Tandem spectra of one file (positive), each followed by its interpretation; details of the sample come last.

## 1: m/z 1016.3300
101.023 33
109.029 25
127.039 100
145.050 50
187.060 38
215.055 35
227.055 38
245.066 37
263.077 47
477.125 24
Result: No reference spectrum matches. Formula: undetermined. Small ions: 145.050 C6H9O4+, 127.039 C6H7O3+, 109.029 C6H5O2+, 101.023 C4H5O3+. Eluted at 0.6 min.

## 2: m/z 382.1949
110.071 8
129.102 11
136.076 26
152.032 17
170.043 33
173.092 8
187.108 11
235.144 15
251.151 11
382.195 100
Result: Peaks explained: 235.144 C13H19N2O2+, 187.108 C8H15N2O3+, 170.043 C5H9NNaO4+, 152.032 C5H7NNaO3+, 136.076 C8H10NO+, 110.071 C5H8N3+. Ion C16H29N3NaO6+, likely [M+Na]+ of C16H29N3O6; structure open. Estimated probability 0.85. Eluted at 0.6 min.

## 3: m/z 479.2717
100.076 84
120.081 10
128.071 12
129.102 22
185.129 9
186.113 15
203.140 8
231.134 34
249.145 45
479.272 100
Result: Main product ions: 249.145 C10H21N2O5+, 231.134 C10H19N2O4+, 186.113 C9H16NO3+, 100.076 C5H10NO+. Ion formula probably C20H39N4O9+. Estimated probability 0.52. Eluted at 0.6 min.

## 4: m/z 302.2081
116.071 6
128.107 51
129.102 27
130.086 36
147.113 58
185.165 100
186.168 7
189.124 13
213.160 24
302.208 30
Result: Ion C14H28N3O4+, likely [M+H]+ of C14H27N3O4; structure open. This scan alone may not settle the call. Estimated probability 0.86. Eluted at 0.7 min.

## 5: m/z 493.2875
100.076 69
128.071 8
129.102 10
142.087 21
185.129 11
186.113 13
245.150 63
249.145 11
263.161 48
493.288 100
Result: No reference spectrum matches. Candidate ion formulas, none certain: C21H41N4O9+ (score 0.56, explains 97%). If right, neutral C21H40N4O9, [M+H]+. Assuming C21H41N4O9+: fragment formulas: 263.161 C11H23N2O5+, 245.150 C11H21N2O4+, 100.076 C5H10NO+. Eluted at 1.1 min.

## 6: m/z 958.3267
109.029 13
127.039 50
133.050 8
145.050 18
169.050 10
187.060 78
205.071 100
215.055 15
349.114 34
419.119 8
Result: Assigned ions: 205.071 C8H13O6+, 187.060 C8H11O5+. Ion formula probably C35H60NO29+. Estimated probability 0.56. Eluted at 1.1 min.

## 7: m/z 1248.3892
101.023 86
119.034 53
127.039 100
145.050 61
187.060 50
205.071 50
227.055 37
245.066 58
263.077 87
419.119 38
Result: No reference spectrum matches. Formula: undetermined. Small ions: 145.050 C6H9O4+, 127.039 C6H7O3+, 119.034 C4H7O4+, 101.023 C4H5O3+. Eluted at 1.5 min.

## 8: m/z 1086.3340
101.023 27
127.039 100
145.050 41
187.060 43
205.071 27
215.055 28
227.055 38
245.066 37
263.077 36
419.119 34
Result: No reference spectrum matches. Formula: undetermined. Small ions: 145.050 C6H9O4+, 127.039 C6H7O3+, 101.023 C4H5O3+. Eluted at 1.6 min.

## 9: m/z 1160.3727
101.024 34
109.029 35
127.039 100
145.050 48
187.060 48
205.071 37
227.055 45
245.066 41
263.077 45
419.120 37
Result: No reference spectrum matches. Formula: undetermined. Small ions: 145.050 C6H9O4+, 127.039 C6H7O3+, 109.029 C6H5O2+, 101.024 C4H5O3+. Eluted at 1.7 min.

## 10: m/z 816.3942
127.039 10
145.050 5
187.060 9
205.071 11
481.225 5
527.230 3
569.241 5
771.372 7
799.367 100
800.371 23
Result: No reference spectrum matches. Formula: undetermined. Losses from the precursor: NH3 to 799.367. Small ions: 145.050 C6H9O4+, 127.039 C6H7O3+. Eluted at 1.9 min.

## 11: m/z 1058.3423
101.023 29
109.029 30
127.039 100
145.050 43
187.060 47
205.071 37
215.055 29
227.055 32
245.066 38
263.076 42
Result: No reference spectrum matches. Formula: undetermined. Small ions: 145.050 C6H9O4+, 127.039 C6H7O3+, 109.029 C6H5O2+, 101.023 C4H5O3+. Eluted at 1.9 min.

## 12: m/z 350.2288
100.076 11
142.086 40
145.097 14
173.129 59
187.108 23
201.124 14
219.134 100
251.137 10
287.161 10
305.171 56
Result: Peaks explained: 305.171 C13H25N2O6+, 219.134 C9H19N2O4+, 173.129 C8H17N2O2+, 142.086 C7H12NO2+. Ion formula probably C15H32N3O6+. Estimated probability 0.64. Eluted at 1.9 min.
Ranked candidates for C15H31N3O6 [M+H]+: CCNC1CC(N)C(O)C(O)C1OC1OCC(C)(O)C(NC)C1O 13% | something else 87%

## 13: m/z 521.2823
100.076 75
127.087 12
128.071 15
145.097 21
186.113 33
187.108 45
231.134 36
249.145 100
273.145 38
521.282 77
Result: Fragment formulas: 249.145 C10H21N2O5+, 187.108 C8H15N2O3+, 100.076 C5H10NO+. Ion formula probably C22H41N4O10+. Estimated probability 0.56. Eluted at 1.9 min.

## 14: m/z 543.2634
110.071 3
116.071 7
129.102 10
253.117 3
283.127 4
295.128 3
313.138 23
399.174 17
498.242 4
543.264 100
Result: Tentatively gamma-Glutamylleucine, CC(C)CC(NC(=O)CCC(N)C(=O)O)C(=O)O or a related isomer (C11H20N2O5, [2M+Na]+). Likely class: Carboxylic acids and derivatives. This ion alone may not settle the call. Estimated probability 0.61. Eluted at 1.9 min.

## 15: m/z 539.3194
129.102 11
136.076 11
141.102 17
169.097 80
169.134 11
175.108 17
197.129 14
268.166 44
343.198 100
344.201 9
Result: Ion formula probably C25H43N6O7+. This ion alone may not settle the call. Estimated probability 0.63. Eluted at 2.0 min.

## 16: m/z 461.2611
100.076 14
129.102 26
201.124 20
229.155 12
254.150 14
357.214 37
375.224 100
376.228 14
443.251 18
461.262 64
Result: Ion C20H37N4O8+, likely [M+H]+ of C20H36N4O8; structure open. Estimated probability 0.82. Eluted at 2.0 min.

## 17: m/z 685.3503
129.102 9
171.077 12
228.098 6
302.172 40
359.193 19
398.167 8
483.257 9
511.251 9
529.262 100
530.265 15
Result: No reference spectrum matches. Formula: undetermined. Small ions: 171.077 C7H11N2O3+. Eluted at 2.0 min.

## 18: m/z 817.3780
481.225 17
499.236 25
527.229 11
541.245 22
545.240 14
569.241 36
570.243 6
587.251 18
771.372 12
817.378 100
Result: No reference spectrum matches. Formula: undetermined. Losses from the precursor: CH2O2 to 771.372. Eluted at 2.1 min.

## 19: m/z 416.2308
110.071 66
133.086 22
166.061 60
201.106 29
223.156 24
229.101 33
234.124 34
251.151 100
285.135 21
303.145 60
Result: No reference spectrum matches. Formula: undetermined. Small ions: 133.086 C6H13O3+, 110.071 C5H8N3+. Commonly read as 133.086 (polyethylene glycol unit), 110.071 (histidine immonium), though other structures fit. Eluted at 2.2 min.

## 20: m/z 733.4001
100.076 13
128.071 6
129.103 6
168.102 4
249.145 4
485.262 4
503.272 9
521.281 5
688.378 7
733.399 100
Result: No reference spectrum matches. Candidate ion formulas, none certain: C35H58N4NaO11+ (score 0.21, explains 100%); C41H57N4O6S+ (score 0.09, explains 100%). Losses from the precursor: CH3NO to 688.378. Small ions: 128.071 C6H10NO2+, 100.076 C5H10NO+. Eluted at 2.2 min.

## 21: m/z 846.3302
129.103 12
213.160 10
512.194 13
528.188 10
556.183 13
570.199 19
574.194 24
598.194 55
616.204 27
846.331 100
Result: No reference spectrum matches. Formula: undetermined. Eluted at 2.3 min.

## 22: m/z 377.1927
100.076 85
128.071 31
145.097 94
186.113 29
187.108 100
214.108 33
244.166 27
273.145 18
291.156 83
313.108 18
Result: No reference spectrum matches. Candidate ion formulas, none certain: C16H29N2O8+ (score 0.49, explains 88%); C17H33N2O3S2+ (score 0.26, explains 82%). Small ions: 145.097 C6H13N2O2+, 128.071 C6H10NO2+, 100.076 C5H10NO+. Eluted at 2.3 min.

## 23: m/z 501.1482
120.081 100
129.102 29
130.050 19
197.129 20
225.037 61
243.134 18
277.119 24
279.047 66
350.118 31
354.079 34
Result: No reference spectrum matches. Formula: undetermined. Small ions: 130.050 C5H8NO3+. Eluted at 2.4 min.

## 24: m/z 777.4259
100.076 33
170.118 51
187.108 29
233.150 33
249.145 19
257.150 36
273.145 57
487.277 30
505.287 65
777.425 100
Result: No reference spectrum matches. Formula: undetermined. Small ions: 170.118 C9H16NO2+, 100.076 C5H10NO+. Eluted at 2.5 min.

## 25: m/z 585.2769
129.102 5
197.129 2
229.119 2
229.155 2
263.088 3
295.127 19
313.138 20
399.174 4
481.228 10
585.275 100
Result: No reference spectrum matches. Candidate ion formulas, none certain: C26H41N4O11+ (score 0.48, explains 93%). Eluted at 2.6 min.

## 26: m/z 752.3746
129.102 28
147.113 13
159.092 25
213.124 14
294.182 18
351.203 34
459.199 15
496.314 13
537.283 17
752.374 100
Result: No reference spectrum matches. Formula: undetermined. Small ions: 159.092 C10H11N2+, 147.113 C6H15N2O2+. Commonly read as 159.092 (tryptophan immonium), though other structures fit. Eluted at 2.6 min.

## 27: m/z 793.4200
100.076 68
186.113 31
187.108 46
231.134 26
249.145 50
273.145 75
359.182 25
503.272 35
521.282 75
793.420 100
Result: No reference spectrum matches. Formula: undetermined. Small ions: 100.076 C5H10NO+. Eluted at 2.6 min.

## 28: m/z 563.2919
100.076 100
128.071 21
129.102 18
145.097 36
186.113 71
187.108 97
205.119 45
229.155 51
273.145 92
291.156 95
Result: Ion formula probably C24H44N5O8S+. The selected precursor is its M+1 isotope peak. Estimated probability 0.51. Eluted at 2.6 min.

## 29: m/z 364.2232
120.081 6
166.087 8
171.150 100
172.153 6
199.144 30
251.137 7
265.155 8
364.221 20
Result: Fragments: 265.155 C14H21N2O3+, 199.144 C10H19N2O2+, 171.150 C9H19N2O+, 166.087 C9H12NO2+. [M+H]+ of C19H29N3O4; probably Val-Val-Phe, CC(C)C(N)C(=O)NC(C(=O)NC(Cc1ccccc1)C(=O)O)C(C)C or a near isomer. Likely class: Polypeptides. Estimated probability 0.74. Eluted at 2.6 min.
Ranked candidates for C19H29N3O4 [M+H]+: Val-Val-Phe, CC(C)C(N)C(=O)NC(C(=O)NC(Cc1ccccc1)C(=O)O)C(C)C 74% | something else 26%

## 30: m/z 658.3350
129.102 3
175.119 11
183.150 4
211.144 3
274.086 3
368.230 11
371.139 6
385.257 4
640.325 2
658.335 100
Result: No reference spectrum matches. Formula: undetermined. Losses from the precursor: H2O to 640.325. Eluted at 2.6 min.

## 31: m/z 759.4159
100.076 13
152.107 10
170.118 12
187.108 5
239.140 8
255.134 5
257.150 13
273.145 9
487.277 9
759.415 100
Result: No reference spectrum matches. Formula: undetermined. Small ions: 170.118 C9H16NO2+, 152.107 C9H14NO+, 100.076 C5H10NO+. Eluted at 2.7 min.

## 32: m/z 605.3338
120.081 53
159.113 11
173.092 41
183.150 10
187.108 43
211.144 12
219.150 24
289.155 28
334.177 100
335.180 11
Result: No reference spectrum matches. Candidate ion formulas, none certain: C34H45N4O6+ (score 0.13, explains 100%). Small ions: 173.092 C7H13N2O3+, 159.113 C7H15N2O2+. Eluted at 2.7 min.

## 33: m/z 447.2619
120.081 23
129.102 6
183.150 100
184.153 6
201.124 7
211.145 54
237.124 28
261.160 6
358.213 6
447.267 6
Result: Ion formula probably C23H35N4O5+. This scan alone may not settle the call. Estimated probability 0.62. Eluted at 2.7 min.

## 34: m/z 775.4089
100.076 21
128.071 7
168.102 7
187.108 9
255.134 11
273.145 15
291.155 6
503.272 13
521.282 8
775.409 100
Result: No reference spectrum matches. Formula: undetermined. Small ions: 128.071 C6H10NO2+, 100.076 C5H10NO+. Eluted at 2.8 min.

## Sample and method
Organism or sample type: Rhodococcus sp. OK270
Mass spectrometer: Q Exactive
Preparation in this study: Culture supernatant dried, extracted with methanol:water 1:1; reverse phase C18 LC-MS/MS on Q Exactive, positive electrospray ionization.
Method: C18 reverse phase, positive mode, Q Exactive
Medium: R2A
Material: culture supernatant
Extract: methanol-water (1:1)
Strain: Rhodococcus sp. OK270
Data set: Populus trees 153 microbial isolates
